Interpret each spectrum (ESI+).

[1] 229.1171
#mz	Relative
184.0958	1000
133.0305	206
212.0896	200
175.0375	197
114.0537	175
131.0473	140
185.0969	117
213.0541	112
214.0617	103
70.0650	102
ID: Tentative composition C10H17N2O4+. The call may need more than this one scan. (p = 0.66). Elutes at 0.7 min.
Peaks:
- 212.0896 C10H14NO4+
- 184.0958 C9H14NO3+
- 131.0473 C9H7O+
- 114.0537 C5H8NO2+
- 70.0650 C4H8N+
Chance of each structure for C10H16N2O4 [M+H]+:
- NC(=O)CCCC(=O)N1CCCC1C(=O)O (in silico) 0.14
- CC(CC(N)=O)C(=O)N1CCCC1C(=O)O 0.03
- not listed 0.83

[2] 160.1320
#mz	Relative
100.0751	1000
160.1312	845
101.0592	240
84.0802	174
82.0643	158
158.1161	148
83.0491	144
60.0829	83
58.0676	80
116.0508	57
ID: Low-mass fragments fit 101.0592 C5H9O2+, 100.0751 C5H10NO+, 84.0802 C5H10N+. Possible markers: 84.0802 (lysine or pipecolate immonium). Formula: undetermined. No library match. Elutes at 0.3 min.

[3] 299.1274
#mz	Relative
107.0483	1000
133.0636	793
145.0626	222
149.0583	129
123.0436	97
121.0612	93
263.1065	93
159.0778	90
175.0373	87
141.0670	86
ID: Composition C18H19O4+; not identified further. A better scan would help confirm this. (p = 0.98). Elutes at 3.8 min.
Peaks:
- 175.0373 C10H7O3+
- 149.0583 C9H9O2+
- 133.0636 C9H9O+
- 123.0436 C7H7O2+
- 107.0483 C7H7O+
Chance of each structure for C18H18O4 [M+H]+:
- Enterolactone, O=C1OCC(Cc2cccc(O)c2)C1Cc1cccc(O)c1 0.07
- 3,4-bis[(4-hydroxyphenyl)methyl]oxolan-2-one, O=C1OCC(Cc2ccc(O)cc2)C1Cc1ccc(O)cc1 0.03
- not listed 0.90

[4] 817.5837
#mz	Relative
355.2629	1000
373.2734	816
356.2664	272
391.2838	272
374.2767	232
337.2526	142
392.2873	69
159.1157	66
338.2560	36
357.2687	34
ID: Composition C48H81O10+; not identified further. A better scan would help confirm this. Elutes at 4.9 min.

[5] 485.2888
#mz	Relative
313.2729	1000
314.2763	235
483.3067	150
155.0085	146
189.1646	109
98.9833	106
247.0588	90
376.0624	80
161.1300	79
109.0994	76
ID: Tentatively the lipid LPG 16:0 (C22H45O9P, [M+H]+). (p = 0.68). Elutes at 6.6 min.
Peaks:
- 313.2729 C19H37O3+
- 155.0085 C3H8O5P+
- 109.0994 C8H13+
- 98.9833 H4O4P+

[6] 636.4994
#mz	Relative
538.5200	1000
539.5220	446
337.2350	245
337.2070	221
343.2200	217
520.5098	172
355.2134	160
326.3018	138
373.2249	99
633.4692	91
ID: Composition C34H71NO7P+; not identified further. A better scan would help confirm this. Elutes at 7.2 min.

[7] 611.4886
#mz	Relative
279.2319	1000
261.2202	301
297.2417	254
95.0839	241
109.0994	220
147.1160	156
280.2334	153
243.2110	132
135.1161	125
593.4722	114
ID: Tentative composition C36H67O7+. This ion alone may not settle the call. (p = 0.69). Elutes at 7.6 min.
Peaks:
- 593.4722 C36H65O6+
- 297.2417 C18H33O3+
- 261.2202 C18H29O+
- 147.1160 C11H15+
- 135.1161 C10H15+
- 109.0994 C8H13+
- 95.0839 C7H11+

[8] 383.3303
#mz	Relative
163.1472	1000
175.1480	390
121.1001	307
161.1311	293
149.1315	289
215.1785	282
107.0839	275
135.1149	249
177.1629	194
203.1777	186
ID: Ion C27H43O+, likely [M+H]+ of C27H42O; structure open. Class: Steroids and steroid derivatives. (p = 0.80). Elutes at 7.3 min.
Peaks:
- 215.1785 C16H23+
- 203.1777 C15H23+
- 177.1629 C13H21+
- 163.1472 C12H19+
- 161.1311 C12H17+
- 149.1315 C11H17+
- 135.1149 C10H15+
- 121.1001 C9H13+
- 107.0839 C8H11+

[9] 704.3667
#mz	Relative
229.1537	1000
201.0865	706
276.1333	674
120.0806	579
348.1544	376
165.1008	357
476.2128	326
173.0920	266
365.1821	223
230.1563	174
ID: Low-mass fragments fit 120.0806 C8H10N+. Possible markers: 120.0806 (phenylalanine immonium). Formula: undetermined. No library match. Elutes at 3.4 min.

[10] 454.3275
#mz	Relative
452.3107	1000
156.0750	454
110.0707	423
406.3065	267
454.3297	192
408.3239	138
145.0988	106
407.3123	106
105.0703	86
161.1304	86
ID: Low-mass fragments fit 156.0750 C6H10N3O2+. Tentative formulas, best first: C24H44N3O5+ (score 0.50, explains 48%). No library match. Elutes at 4.5 min.

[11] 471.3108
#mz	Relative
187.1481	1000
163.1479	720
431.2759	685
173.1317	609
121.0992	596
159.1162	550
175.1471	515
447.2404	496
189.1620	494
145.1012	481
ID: Ion C29H43O5+, likely [M+H]+ of C29H42O5; structure open. (p = 0.80). Elutes at 5.0 min.
Peaks:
- 431.2759 C26H39O5+
- 189.1620 C14H21+
- 175.1471 C13H19+
- 173.1317 C13H17+
- 159.1162 C12H15+

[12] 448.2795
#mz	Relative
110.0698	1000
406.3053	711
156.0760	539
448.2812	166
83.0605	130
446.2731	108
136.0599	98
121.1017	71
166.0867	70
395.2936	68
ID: Low-mass fragments fit 110.0698 C5H8N3+, 83.0605 C4H7N2+. Possible markers: 110.0698 (histidine immonium). Formula: undetermined. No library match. Elutes at 4.3 min.

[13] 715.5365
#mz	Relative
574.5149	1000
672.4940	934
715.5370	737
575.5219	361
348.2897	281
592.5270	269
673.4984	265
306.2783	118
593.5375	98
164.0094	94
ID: Neutral losses: C2H8NO4P to 574.5149. Tentative formulas, best first: C39H76N2O7P+ (score 0.40, explains 92%). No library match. Elutes at 7.3 min.

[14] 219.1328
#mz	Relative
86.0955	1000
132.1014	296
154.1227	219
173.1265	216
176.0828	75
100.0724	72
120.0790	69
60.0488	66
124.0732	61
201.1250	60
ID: Ion C9H19N2O4+, likely [M+H]+ of C9H18N2O4; structure open. Class: Carboxylic acids and derivatives. A better scan would help confirm this. (p = 0.89). Elutes at 0.6 min.
Peaks:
- 173.1265 C8H17N2O2+
- 132.1014 C6H14NO2+
- 120.0790 C8H10N+
- 86.0955 C5H12N+

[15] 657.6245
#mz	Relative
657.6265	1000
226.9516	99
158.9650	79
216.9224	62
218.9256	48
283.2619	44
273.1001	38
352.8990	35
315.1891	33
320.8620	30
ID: Likely inorganic or metal-containing ion. (p = 0.65). Elutes at 11.2 min.

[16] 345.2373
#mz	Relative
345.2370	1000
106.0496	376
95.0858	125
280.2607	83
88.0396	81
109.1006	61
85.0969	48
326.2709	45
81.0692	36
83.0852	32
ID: Ion C17H33N2O5+, likely [M+H]+ of C17H32N2O5; structure open. Class: Carboxylic acids and derivatives. (p = 0.83). Elutes at 7.0 min.
Peaks:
- 345.2370 C17H33N2O5+ (precursor)
- 109.1006 C8H13+
- 106.0496 C3H8NO3+
- 95.0858 C7H11+
- 88.0396 C3H6NO2+
- 83.0852 C6H11+
- 81.0692 C6H9+
Chance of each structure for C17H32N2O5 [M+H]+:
- CCCCCCCCCCCC(=O)NCC(=O)NC(CO)C(=O)O (in silico) 0.14
- not listed 0.86

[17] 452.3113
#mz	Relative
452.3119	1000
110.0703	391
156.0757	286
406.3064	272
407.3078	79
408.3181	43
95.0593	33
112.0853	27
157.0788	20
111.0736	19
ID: Neutral losses: CO2 to 408.3181. Low-mass fragments fit 112.0853 C5H10N3+, 110.0703 C5H8N3+, 95.0593 C5H7N2+. Possible markers: 110.0703 (histidine immonium). Formula: undetermined. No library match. Elutes at 4.2 min.

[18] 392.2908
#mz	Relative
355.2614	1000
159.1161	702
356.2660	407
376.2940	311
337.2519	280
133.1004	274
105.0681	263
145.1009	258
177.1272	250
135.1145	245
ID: Low-mass fragments fit 159.1161 C12H15+, 145.1009 C11H13+, 133.1004 C10H13+. Formula: undetermined. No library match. Elutes at 5.5 min.

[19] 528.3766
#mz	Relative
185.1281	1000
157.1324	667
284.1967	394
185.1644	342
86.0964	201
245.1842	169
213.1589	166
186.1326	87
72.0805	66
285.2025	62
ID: Ion C26H50N5O6+, likely [M+H]+ of C26H49N5O6; structure open. (p = 0.98). Elutes at 3.8 min.
Peaks:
- 245.1842 C12H25N2O3+
- 213.1589 C11H21N2O2+
- 185.1644 C10H21N2O+
- 157.1324 C8H17N2O+
- 86.0964 C5H12N+
- 72.0805 C4H10N+

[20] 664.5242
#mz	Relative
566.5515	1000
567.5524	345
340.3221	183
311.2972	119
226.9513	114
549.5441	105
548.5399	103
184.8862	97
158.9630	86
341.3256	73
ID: Tentative composition C36H75NO7P+. Elutes at 9.3 min.

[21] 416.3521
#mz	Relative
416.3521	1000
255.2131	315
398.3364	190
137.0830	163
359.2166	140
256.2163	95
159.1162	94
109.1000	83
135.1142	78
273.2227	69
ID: Low-mass fragments fit 159.1162 C12H15+, 109.1000 C8H13+. Formula: undetermined. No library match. Elutes at 5.5 min.

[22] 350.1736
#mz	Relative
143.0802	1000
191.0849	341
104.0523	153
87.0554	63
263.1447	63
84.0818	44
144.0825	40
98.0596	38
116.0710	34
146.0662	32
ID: Ion C14H28N3O5S+, likely [M+H]+ of C14H27N3O5S; structure open. Class: Carboxylic acids and derivatives. (p = 0.94). Elutes at 2.6 min.
Peaks:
- 143.0802 C6H11N2O2+
- 104.0523 C4H10NS+
- 87.0554 C3H7N2O+
Chance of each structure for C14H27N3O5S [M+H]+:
- Ser-Met-Leu, CSCCC(NC(=O)C(N)CO)C(=O)NC(CC(C)C)C(=O)O 0.20
- Ser-Met-Ile, CCC(C)C(NC(=O)C(CCSC)NC(=O)C(N)CO)C(=O)O 0.10
- not listed 0.70

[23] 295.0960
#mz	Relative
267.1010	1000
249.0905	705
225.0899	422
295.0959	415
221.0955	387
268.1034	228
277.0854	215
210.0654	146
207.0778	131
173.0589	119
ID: Composition C18H15O4+; not identified further. A better scan would help confirm this. Elutes at 3.6 min.

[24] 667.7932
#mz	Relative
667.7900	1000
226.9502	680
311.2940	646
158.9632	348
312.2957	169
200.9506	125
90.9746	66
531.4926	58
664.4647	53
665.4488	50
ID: Likely inorganic or metal-containing ion. (p = 0.80). Elutes at 10.5 min.

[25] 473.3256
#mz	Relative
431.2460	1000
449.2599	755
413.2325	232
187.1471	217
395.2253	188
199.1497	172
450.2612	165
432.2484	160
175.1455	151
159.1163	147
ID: Composition C29H45O5+; not identified further. A better scan would help confirm this. Much of the strong signal is not assigned to this ion. Elutes at 5.3 min.

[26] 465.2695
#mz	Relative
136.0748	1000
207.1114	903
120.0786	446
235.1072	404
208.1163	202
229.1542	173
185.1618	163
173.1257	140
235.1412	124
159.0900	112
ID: Tentative composition C23H37N4O6+. (p = 0.67). Elutes at 3.2 min.
Peaks:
- 235.1412 C13H19N2O2+
- 207.1114 C11H15N2O2+
- 159.0900 C10H11N2+
- 136.0748 C8H10NO+

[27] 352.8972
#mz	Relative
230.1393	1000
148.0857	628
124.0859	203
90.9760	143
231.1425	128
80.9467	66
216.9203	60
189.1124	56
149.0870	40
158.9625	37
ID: Low-mass fragments fit 148.0857 C8H10N3+, 124.0859 C6H10N3+. Formula: undetermined. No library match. Elutes at 12.2 min.

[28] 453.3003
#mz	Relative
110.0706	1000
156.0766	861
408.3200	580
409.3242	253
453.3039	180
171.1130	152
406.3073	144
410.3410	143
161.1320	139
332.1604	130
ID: Low-mass fragments fit 161.1320 C12H17+. Formula: undetermined. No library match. Elutes at 4.5 min.

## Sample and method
Species: Mus musculus
MS platform: maXis
Material: feces
Method: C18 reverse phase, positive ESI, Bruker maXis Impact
Treatment: Salmonella infection
Time: day 10
Health: healthy
Extract: 50% methanol
Sex: male
Data set: SEED - Mouse Fecal Samples
Tags: mouse, fecal, CMI, SEED
